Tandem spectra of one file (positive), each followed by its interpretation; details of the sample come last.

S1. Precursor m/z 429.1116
197.006 3
215.140 3
255.095 100 C9H16N2NaO5+ loss of C6H6O6
256.099 6
272.172 3
279.096 4
297.106 10 C11H18N2NaO6+ loss of C4H4O5
339.116 4 C13H20N2NaO7+ loss of C2H2O4
385.256 4
429.112 58 C15H22N2NaO11+ precursor
Annotation: Ion C15H22N2NaO11+, likely [M+Na]+ of C15H22N2O11; structure open. This ion alone may not settle the call. Eluted at 0.7 min.

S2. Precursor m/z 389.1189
111.055 25 C5H7N2O+
116.071 7 C5H10NO2+
129.102 29 C6H13N2O+
148.060 7 C5H10NO4+
215.103 13 C9H15N2O4+ loss of C6H6O6
215.139 11
240.135 19
268.891 10
335.088 13 C15H15N2O7+ loss of 3 H2O
389.120 100 C15H21N2O10+ precursor
Annotation: Ion C15H21N2O10+, likely [M+H]+ of C15H20N2O10; structure open. A better scan would help confirm this. Eluted at 0.6 min.

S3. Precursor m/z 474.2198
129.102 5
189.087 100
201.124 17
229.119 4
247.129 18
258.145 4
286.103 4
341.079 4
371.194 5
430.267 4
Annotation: Formula: undetermined. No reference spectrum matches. Eluted at 0.8 min.

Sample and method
Organism: Chryseobacterium sp. YR221
MS platform: Q Exactive
Preparation in this study: Culture supernatant dried, extracted with methanol:water 1:1; reverse phase C18 LC-MS/MS on Q Exactive, positive electrospray ionization.
Strain: Chryseobacterium sp. YR221
Extract: methanol-water (1:1)
Material: culture supernatant
Medium: R2A
Method: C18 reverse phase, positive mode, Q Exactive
Study: Populus trees 153 microbial isolates
Repository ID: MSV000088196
